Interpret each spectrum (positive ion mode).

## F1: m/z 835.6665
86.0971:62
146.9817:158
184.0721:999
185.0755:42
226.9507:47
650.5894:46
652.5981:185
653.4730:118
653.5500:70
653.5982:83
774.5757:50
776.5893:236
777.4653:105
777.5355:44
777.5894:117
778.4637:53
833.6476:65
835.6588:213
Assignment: Composition C47H93N2NaO6P+; not identified further. It comes off at 530 s.

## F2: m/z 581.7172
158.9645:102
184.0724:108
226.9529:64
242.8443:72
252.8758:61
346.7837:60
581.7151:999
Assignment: Likely inorganic or metal-containing ion. It comes off at 534 s.

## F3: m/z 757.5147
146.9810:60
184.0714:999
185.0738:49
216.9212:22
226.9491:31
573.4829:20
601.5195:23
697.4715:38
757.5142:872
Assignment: Tentative composition C40H74N2O9P+. A better scan would help confirm this. It comes off at 562 s.

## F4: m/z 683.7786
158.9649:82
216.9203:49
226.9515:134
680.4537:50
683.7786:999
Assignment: Likely inorganic or metal-containing ion. It comes off at 564 s.

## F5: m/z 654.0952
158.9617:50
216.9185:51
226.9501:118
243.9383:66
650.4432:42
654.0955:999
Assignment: Likely inorganic or metal-containing ion. It comes off at 565 s.

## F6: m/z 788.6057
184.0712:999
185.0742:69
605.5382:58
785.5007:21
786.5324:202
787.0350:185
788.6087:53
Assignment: Tentative composition C44H85NO8P+. The selected precursor is its M+2 isotope peak. It comes off at 574 s.

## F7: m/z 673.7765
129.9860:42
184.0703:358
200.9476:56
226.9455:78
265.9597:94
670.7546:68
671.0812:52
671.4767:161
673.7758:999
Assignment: Likely inorganic or metal-containing ion. A better scan would help confirm this. It comes off at 576 s.

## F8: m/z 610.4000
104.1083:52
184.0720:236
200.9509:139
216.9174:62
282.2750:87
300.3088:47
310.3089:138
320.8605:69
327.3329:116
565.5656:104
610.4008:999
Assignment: Tentative composition C35H58NNaO4P+. A better scan would help confirm this. It comes off at 576 s.

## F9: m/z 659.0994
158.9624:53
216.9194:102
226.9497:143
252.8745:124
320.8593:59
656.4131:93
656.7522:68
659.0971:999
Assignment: Likely inorganic or metal-containing ion. It comes off at 579 s.

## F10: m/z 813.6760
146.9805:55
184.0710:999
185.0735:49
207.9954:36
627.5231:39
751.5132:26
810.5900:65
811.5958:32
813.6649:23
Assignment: Tentative composition C47H92N2O6P+. The selected precursor is its M+2 isotope peak. It comes off at 586 s.

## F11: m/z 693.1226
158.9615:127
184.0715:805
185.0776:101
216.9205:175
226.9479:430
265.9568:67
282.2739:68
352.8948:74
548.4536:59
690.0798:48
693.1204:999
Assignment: Likely inorganic or metal-containing ion. A better scan would help confirm this. It comes off at 588 s.

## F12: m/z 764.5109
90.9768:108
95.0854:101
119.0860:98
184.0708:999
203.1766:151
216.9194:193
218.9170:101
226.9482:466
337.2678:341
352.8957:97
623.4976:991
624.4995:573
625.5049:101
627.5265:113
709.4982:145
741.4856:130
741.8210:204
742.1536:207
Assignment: Low-mass fragments fit 119.0860 C9H11+. It comes off at 595 s.

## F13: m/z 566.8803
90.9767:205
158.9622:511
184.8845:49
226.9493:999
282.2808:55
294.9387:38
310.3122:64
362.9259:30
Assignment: Likely inorganic or metal-containing ion. It comes off at 609 s.

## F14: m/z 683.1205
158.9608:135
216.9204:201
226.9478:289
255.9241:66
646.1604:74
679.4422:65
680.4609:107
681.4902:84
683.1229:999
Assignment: Likely inorganic or metal-containing ion. It comes off at 610 s.

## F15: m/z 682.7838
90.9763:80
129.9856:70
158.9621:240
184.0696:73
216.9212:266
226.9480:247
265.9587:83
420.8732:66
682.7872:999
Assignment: Likely inorganic or metal-containing ion. It comes off at 611 s.

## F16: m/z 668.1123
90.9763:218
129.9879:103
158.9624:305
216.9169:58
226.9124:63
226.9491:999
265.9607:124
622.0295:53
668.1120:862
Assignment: Likely inorganic or metal-containing ion. It comes off at 613 s.

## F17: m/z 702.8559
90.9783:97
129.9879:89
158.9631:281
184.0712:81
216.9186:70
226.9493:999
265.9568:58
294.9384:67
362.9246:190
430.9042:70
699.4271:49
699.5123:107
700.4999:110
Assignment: Probably not a sample metabolite as such: salt cluster ion, C7H14O21P2Na9+. It comes off at 627 s.

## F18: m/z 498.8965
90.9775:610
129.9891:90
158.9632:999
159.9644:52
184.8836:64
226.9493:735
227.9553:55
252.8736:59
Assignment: Likely inorganic or metal-containing ion. It comes off at 638 s.

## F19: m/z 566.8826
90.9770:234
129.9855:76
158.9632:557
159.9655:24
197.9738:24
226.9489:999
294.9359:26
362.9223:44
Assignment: Likely inorganic or metal-containing ion. It comes off at 641 s.

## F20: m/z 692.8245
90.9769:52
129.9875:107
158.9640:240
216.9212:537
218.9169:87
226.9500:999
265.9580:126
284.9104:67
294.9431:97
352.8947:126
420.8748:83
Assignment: Likely inorganic or metal-containing ion. It comes off at 641 s.

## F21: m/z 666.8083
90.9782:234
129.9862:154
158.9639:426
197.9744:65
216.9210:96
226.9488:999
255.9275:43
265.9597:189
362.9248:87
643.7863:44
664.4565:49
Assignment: Likely inorganic or metal-containing ion. It comes off at 644 s.

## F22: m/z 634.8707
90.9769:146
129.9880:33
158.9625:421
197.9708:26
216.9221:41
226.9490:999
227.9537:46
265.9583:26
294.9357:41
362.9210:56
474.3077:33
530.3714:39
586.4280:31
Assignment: Likely inorganic or metal-containing ion. It comes off at 645 s.

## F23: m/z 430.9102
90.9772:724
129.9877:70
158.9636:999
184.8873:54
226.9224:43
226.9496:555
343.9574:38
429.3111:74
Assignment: Likely inorganic or metal-containing ion. It comes off at 646 s.

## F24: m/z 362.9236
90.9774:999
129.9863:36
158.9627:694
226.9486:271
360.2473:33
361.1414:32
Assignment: Likely inorganic or metal-containing ion. It comes off at 662 s.

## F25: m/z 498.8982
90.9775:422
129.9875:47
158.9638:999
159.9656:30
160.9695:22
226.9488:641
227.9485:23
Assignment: Probably not a sample metabolite as such: salt cluster ion, C7H3O10F6Na6+. It comes off at 669 s.

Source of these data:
Species: Mus musculus
Acquired on: impact
Preparation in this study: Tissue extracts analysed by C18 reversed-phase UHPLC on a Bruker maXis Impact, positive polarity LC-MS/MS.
Material: uterus
Method: C18 RP-UHPLC positive maXis Impact
MassIVE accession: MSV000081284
